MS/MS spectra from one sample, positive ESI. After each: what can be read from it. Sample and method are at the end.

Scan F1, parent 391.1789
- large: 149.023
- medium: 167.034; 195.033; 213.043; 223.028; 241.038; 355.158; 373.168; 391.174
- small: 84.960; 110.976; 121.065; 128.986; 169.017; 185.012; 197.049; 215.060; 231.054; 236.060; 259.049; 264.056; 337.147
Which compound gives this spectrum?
Tentative formulas, best first: C18H31O7S+ (score 0.20, explains 90%). Neutral losses: 2 H2O to 355.158. Small ions: 149.023 C8H5O3+. Often a marker: 149.023 (phthalate); isomers are possible. RT 8.2 min.

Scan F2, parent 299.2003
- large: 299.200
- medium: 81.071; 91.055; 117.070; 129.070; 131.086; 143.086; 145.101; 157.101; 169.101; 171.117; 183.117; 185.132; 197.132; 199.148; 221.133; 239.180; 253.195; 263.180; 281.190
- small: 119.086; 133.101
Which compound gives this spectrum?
Fragments: 263.180 C20H23+, 143.086 C11H11+. Ion formula C20H27O2+; adduct and structure open. (p = 1.00). RT 8.3 min.

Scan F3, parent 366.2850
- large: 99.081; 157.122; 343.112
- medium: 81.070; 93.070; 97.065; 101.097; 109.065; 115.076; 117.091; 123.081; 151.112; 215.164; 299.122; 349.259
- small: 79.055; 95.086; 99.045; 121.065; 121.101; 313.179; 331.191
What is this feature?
Fragment formulas: 157.122 C9H17O2+, 99.081 C6H11O+. Ion C18H40NO6+, likely [M+NH4]+ of C18H36O6; structure open. (p = 0.88). RT 8.3 min.
Candidates for C18H36O6 [M+NH4]+, with the chance of each: C=CCOCC(C)OCC(C)OCC(C)OCC(C)OCC(C)O, p=16% | CC1COC(C)COC(C)COC(C)COC(C)COC(C)CO1, p=11% | 1,5,9,13,17,21-hexaoxacyclotetracosane, C1COCCCOCCCOCCCOCCCOCCCOC1, p=7% | C=CCOC(C)COC(C)COC(C)COC(C)COC(C)CO, p=4% | not listed, p=62%

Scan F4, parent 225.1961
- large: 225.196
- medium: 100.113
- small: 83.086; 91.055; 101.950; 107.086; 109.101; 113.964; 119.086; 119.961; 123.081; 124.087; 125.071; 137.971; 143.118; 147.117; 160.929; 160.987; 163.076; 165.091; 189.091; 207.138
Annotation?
[M+H]+ of C13H24N2O, probably Dicyclohexylurea, O=C(NC1CCCCC1)NC1CCCCC1. Class: Organic carbonic acids and derivatives. A better scan would help confirm this. (p = 0.79). RT 8.5 min.
Candidates for C13H24N2O [M+H]+, with the chance of each: Dicyclohexylurea, O=C(NC1CCCCC1)NC1CCCCC1, p=79% | not listed, p=21%

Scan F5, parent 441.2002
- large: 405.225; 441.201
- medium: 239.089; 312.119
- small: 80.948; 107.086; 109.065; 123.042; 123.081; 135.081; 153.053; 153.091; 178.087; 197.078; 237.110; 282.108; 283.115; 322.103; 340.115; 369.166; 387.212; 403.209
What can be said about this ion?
Neutral losses: HCl to 405.225. Small ions: 135.081 C9H11O+, 107.086 C8H11+. RT 8.5 min.

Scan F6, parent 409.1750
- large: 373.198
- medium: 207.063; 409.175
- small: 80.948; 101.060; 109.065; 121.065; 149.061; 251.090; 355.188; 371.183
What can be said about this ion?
Peaks explained: 373.198 C20H30NaO5+, 207.063 C9H12NaO4+. Ion C20H31ClNaO5+, likely [M+Na]+ of C20H31ClO5; structure open. (p = 0.87). RT 8.6 min.

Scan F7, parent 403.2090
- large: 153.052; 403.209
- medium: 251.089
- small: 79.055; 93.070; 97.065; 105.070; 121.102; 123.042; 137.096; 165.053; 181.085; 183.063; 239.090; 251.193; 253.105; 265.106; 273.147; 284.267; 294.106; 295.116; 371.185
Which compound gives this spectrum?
Main product ions: 251.089 C11H16NaO5+, 153.052 C6H10NaO3+. Ion C21H32NaO6+, likely [M+Na]+ of C21H32O6; structure open. (p = 0.79). RT 8.6 min.

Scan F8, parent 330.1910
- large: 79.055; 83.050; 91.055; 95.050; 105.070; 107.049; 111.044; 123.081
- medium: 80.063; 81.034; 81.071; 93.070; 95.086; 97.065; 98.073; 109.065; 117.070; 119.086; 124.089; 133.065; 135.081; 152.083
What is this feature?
Main product ions: 111.044 C6H7O2+, 105.070 C8H9+, 95.050 C6H7O+, 91.055 C7H7+, 83.050 C5H7O+, 79.055 C6H7+. Ion C16H28NO6+, likely [M+NH4]+ of C16H24O6; structure open. (p = 0.84). RT 8.7 min.

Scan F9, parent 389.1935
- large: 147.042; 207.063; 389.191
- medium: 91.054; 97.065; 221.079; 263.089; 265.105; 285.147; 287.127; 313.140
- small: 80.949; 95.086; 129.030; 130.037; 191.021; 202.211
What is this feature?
Main product ions: 287.127 C15H20NaO4+, 263.089 C12H16NaO5+, 221.079 C10H14NaO4+, 207.063 C9H12NaO4+, 147.042 C7H8NaO2+, 91.054 C7H7+. Best ion formula, uncertain: C20H30NaO6+. (p = 0.81). RT 8.8 min.

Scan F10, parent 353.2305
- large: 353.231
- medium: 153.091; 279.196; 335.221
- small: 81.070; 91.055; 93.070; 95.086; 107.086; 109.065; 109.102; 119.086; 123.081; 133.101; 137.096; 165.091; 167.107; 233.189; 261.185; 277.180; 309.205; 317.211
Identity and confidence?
Neutral losses: H2O to 335.221, 2 H2O to 317.211. Small ions: 133.101 C10H13+, 123.081 C8H11O+, 119.086 C9H11+, 109.102 C8H13+, 109.065 C7H9O+, 107.086 C8H11+, 95.086 C7H11+, 93.070 C7H9+. RT 8.8 min.

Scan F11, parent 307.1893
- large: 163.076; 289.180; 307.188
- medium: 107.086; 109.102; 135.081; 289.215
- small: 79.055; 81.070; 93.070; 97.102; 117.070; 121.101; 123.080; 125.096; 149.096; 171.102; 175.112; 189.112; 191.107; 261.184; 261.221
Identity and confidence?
Neutral losses: H2O to 289.180, CH2O2 to 261.184. Small ions: 149.096 C10H13O+, 135.081 C9H11O+, 125.096 C8H13O+, 109.102 C8H13+, 107.086 C8H11+, 97.102 C7H13+, 93.070 C7H9+, 81.070 C6H9+. RT 8.9 min.

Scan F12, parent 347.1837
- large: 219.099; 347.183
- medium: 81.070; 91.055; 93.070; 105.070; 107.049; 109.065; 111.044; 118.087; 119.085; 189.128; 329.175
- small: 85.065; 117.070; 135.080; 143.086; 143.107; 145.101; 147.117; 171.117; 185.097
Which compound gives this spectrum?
Best ion formula, uncertain: C18H28NaO5+. This ion alone may not settle the call. (p = 0.89). RT 8.9 min.

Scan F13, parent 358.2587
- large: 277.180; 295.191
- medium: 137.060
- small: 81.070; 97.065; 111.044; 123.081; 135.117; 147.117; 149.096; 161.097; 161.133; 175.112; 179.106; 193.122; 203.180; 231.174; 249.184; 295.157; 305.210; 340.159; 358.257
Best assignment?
Peaks explained: 295.191 C17H27O4+, 277.180 C17H25O3+, 231.174 C16H23O+, 137.060 C8H9O2+. [M+NH4]+ of C19H32O5; a weak lead is COC(=O)CCCCCCCCCCC1(OC)OC(=O)C(C)=C1C or something close to it. (p = 0.59). RT 8.9 min.
Candidates for C19H32O5 [M+NH4]+, with the chance of each: COC(=O)CCCCCCCCCCC1(OC)OC(=O)C(C)=C1C, p=59% | COC1(OC)CC(=O)C(CCCCCCCCCCO)=C(C)C1=O, p=4% | not listed, p=37%

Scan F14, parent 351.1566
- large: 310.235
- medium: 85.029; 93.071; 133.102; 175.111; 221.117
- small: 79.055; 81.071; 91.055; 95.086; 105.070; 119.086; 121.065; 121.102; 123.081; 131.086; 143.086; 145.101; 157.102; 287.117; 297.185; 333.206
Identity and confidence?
Ion formula C17H28KO5+; adduct and structure open. This ion alone may not settle the call. RT 8.9 min.

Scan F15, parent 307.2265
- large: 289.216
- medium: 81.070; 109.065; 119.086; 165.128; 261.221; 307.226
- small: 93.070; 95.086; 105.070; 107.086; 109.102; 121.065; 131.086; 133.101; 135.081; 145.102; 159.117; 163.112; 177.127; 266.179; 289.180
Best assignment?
Fragment formulas: 261.221 C18H29O+, 109.065 C7H9O+, 81.070 C6H9+. Ion formula C19H31O3+; adduct and structure open. RT 8.9 min.

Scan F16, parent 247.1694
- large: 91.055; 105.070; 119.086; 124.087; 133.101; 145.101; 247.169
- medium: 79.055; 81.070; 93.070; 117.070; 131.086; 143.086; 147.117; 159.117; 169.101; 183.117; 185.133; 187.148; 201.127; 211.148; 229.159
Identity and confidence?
Peaks explained: 145.101 C11H13+, 133.101 C10H13+, 131.086 C10H11+, 119.086 C9H11+, 105.070 C8H9+, 91.055 C7H7+. Ion formula C16H23O2+; adduct and structure open. (p = 1.00). RT 9.1 min.

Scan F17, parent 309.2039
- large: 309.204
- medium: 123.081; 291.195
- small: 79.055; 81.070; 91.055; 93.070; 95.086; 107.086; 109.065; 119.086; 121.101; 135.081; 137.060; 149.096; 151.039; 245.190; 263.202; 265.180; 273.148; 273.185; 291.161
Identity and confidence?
Main product ions: 137.060 C8H9O2+, 135.081 C9H11O+, 123.081 C8H11O+, 121.101 C9H13+, 119.086 C9H11+, 95.086 C7H11+. Best ion formula, uncertain: C16H30NaO4+. (p = 0.58). RT 9.2 min.

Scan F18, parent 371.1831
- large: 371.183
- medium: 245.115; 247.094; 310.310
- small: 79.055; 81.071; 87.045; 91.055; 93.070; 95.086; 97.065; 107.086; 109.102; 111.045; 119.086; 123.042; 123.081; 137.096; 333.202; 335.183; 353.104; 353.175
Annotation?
Fragments: 247.094 C12H16NaO4+, 245.115 C13H18NaO3+, 123.081 C8H11O+. Best ion formula, uncertain: C20H28NaO5+. (p = 0.60). RT 9.2 min.

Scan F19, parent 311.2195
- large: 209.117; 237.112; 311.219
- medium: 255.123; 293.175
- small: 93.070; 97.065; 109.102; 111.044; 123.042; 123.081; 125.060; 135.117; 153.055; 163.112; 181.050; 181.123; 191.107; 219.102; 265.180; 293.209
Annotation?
Best ion formula, uncertain: C16H32NaO4+. This ion alone may not settle the call. Some main peaks are unassigned, so the spectrum may be mixed. RT 9.2 min.

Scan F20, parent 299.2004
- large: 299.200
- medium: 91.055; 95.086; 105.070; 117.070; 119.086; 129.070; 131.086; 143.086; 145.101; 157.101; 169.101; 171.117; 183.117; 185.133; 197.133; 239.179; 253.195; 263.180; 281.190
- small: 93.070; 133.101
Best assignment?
Fragments: 263.180 C20H23+, 143.086 C11H11+. Ion formula C20H27O2+; adduct and structure open. (p = 1.00). RT 9.3 min.

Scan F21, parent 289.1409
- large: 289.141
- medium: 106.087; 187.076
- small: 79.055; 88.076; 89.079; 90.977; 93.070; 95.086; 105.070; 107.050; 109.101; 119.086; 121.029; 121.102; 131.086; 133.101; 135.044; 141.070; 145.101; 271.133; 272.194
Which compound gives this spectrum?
Best ion formula, uncertain: C15H22NaO4+. (p = 0.84). RT 9.3 min.

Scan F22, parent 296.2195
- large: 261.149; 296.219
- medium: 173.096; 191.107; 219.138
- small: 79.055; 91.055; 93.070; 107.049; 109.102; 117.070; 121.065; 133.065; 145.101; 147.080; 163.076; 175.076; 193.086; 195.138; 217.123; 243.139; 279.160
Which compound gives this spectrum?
No confident match or formula. RT 9.4 min.

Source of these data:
Sample origin: Pseudo-nitzschia antarctica
Instrument: Q Exactive
Run details: method: Q Exactive, positive mode, top5 DDA; material: cell extract; extract: 20% methanol
Data set: Pseudonitzschia Cell Extracts 191228
Accession: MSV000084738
